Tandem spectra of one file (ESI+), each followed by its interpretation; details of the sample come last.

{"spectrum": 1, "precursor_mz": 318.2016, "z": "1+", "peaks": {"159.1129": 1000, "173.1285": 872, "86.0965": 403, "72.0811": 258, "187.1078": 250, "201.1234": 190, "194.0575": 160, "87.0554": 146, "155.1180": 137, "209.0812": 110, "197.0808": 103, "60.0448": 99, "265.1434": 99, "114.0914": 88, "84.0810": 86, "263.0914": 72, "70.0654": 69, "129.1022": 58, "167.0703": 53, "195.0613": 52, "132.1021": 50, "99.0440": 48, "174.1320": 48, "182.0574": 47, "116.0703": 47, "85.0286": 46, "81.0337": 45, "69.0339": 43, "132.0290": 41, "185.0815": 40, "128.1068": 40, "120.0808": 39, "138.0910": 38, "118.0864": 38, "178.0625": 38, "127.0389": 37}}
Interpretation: [M+H]+ of C14H27N3O5; a weak lead is Ser-Val-Leu, CC(C)CC(NC(=O)C(NC(=O)C(N)CO)C(C)C)C(=O)O or something close to it. Eluted at 1.8 min.
Peak assignments: 201.1234: C9H17N2O3+ | 187.1078: C8H15N2O3+ | 185.0815: C9H13O4+ | 173.1285: C8H17N2O2+ | 167.0703: C9H11O3+ | 159.1129: C7H15N2O2+ | 155.1180: C8H15N2O+ | 132.1021: C6H14NO2+ | 132.0290: C4H6NO4+ | 129.1022: C6H13N2O+ | 128.1068: C7H14NO+ | 116.0703: C5H10NO2+ | 114.0914: C6H12NO+ | 99.0440: C5H7O2+ | 87.0554: C3H7N2O+ | 86.0965: C5H12N+ | 85.0286: C4H5O2+ | 84.0810: C5H10N+ | 81.0337: C5H5O+ | 72.0811: C4H10N+ | 70.0654: C4H8N+ | 69.0339: C4H5O+ | 60.0448: C2H6NO+
Possible structures for C14H27N3O5 [M+H]+ (probability): Ser-Val-Ile, CCC(C)C(NC(=O)C(NC(=O)C(N)CO)C(C)C)C(=O)O: 0.20 | Ser-Val-Leu, CC(C)CC(NC(=O)C(NC(=O)C(N)CO)C(C)C)C(=O)O: 0.15 | Ser-Leu-Val, CC(C)CC(NC(=O)C(N)CO)C(=O)NC(C(=O)O)C(C)C: 0.07 | not listed: 0.58

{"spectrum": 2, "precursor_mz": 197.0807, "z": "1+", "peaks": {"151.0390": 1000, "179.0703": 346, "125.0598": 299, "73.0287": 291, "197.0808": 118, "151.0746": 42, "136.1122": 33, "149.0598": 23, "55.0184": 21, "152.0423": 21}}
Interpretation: [M+H]+ of C10H12O4; best candidate, uncertain: beta-Hydroxypropiovanillone, COc1cc(C(=O)CCO)ccc1O. Likely class: Organooxygen compounds. Eluted at 1.8 min.
Peak assignments: 197.0808: precursor | 179.0703: C10H11O3+ | 151.0746: C9H11O2+ | 151.0390: C8H7O3+ | 125.0598: C7H9O2+ | 73.0287: C3H5O2+
Possible structures for C10H12O4 [M+H]+ (probability): beta-Hydroxypropiovanillone, COc1cc(C(=O)CCO)ccc1O: 0.58 | 3-hydroxy-1-(3-hydroxy-4-methoxyphenyl)propan-1-one, COc1ccc(C(=O)CCO)cc1O: 0.03 | not listed: 0.39

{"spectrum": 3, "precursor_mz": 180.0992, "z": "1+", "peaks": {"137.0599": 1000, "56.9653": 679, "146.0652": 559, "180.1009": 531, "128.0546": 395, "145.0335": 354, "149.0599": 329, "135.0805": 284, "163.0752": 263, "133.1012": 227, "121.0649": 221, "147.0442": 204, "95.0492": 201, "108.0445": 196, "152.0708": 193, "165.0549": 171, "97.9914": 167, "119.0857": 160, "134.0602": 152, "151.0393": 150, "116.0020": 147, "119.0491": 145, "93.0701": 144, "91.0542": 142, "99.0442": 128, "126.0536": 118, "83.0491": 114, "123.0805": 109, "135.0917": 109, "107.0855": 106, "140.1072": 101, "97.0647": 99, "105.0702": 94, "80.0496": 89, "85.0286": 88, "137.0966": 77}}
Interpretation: Ion formula C8H15NNaO2+; adduct and structure open. Another ion of the same compound would help confirm this. Some main peaks are unassigned, so the spectrum may be mixed. Eluted at 1.8 min.

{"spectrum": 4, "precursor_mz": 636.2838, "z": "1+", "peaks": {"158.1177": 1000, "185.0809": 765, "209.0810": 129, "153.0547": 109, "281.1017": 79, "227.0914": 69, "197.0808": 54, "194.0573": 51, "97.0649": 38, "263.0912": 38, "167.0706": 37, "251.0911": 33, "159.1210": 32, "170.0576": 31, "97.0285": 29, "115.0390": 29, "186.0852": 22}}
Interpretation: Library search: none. Tentative formulas, best first: C28H46NO15+ (94% of fragment height); C32H46NO10S+ (97% of fragment height). Eluted at 1.8 min.

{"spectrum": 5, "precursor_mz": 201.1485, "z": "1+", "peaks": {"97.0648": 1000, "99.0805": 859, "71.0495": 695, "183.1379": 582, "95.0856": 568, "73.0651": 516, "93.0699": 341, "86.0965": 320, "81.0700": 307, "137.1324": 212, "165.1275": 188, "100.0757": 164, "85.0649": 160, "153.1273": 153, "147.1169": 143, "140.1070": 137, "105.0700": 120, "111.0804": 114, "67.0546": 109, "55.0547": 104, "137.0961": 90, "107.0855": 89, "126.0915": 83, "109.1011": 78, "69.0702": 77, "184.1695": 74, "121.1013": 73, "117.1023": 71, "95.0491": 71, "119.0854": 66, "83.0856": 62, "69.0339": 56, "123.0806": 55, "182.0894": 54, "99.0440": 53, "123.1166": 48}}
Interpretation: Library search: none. No confident formula. Neutral losses: H2O to 183.1379, 2 H2O to 165.1275, 3 H2O to 147.1169, CH2O2 + H2O to 137.1324. Small ions: 137.1324 C10H17+, 109.1011 C8H13+, 95.0856 C7H11+, 83.0856 C6H11+, 81.0700 C6H9+, 69.0702 C5H9+, 69.0339 C4H5O+, 67.0546 C5H7+, 55.0547 C4H7+. Eluted at 1.9 min.

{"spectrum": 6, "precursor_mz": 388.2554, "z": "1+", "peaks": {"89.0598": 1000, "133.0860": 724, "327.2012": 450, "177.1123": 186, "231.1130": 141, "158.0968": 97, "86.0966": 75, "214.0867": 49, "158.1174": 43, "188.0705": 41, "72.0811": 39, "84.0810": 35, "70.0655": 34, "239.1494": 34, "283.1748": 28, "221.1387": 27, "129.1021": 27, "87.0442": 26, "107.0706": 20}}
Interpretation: Likely Octaethylene glycol, OCCOCCOCCOCCOCCOCCOCCOCCO (C16H34O9, [M+NH4]+). Eluted at 1.8 min.
Peak assignments: 327.2012: C14H31O8+ (piece *OCCOCCOCCOCCOCCOCCOCCO) | 177.1123: C8H17O4+ (piece *CCOCCOCCOCCO) | 158.1174: C8H16NO2+ | 158.0968: C11H12N+ | 133.0860: C6H13O3+ (piece *CCOCCOCCO) | 89.0598: C4H9O2+ (piece *CCOCCO)
Possible structures for C16H34O9 [M+NH4]+ (probability): Octaethylene glycol, OCCOCCOCCOCCOCCOCCOCCOCCO: 0.86 | not listed: 0.14

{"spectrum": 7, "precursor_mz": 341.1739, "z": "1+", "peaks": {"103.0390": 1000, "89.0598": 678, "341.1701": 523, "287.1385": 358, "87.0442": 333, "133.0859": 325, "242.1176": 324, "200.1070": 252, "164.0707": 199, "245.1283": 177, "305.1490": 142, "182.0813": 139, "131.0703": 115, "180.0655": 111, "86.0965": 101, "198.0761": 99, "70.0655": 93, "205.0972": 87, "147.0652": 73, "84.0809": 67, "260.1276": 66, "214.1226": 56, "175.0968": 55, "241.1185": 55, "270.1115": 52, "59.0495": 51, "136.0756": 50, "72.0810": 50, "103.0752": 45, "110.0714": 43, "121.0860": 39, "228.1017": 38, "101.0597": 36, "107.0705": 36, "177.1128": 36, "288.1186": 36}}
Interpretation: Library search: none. No confident formula. Small ions: 103.0390 C4H7O3+, 89.0598 C4H9O2+, 87.0442 C4H7O2+, 86.0965 C5H12N+, 84.0809 C5H10N+, 70.0655 C4H8N+, 59.0495 C3H7O+. Possible markers: 89.0598 (polyethylene glycol unit). Eluted at 1.8 min.

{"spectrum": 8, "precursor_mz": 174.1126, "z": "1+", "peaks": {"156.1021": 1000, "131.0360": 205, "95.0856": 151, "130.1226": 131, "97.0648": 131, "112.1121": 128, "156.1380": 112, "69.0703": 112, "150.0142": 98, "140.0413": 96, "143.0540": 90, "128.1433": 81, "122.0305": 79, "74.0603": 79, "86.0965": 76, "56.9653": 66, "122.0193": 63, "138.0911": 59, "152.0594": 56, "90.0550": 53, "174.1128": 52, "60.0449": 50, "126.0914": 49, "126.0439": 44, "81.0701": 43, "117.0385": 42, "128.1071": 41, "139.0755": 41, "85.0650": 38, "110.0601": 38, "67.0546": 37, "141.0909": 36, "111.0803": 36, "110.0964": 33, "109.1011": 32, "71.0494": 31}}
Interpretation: Ion C8H16NO3+, likely [M+H]+ of C8H15NO3; structure open. Eluted at 1.8 min.
Peak assignments: 174.1128: precursor | 156.1021: C8H14NO2+ | 139.0755: C8H11O2+ | 138.0911: C8H12NO+ | 130.1226: C7H16NO+ | 128.1071: C7H14NO+ | 126.0914: C7H12NO+ | 112.1121: C7H14N+ | 97.0648: C6H9O+ | 95.0856: C7H11+ | 90.0550: C3H8NO2+ | 86.0965: C5H12N+ | 81.0701: C6H9+ | 74.0603: C3H8NO+ | 69.0703: C5H9+ | 60.0449: C2H6NO+

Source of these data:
Organism or sample type: Homo sapiens
MS platform: Q Exactive
Preparation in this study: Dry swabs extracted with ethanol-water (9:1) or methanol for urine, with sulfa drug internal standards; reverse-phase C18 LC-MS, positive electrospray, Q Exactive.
Method: C18 positive ESI, Q Exactive
Extract: ethanol-water (9:1)
Clinical group: healthy
Material: feces
Study: Amerindians UrbanizationGradient
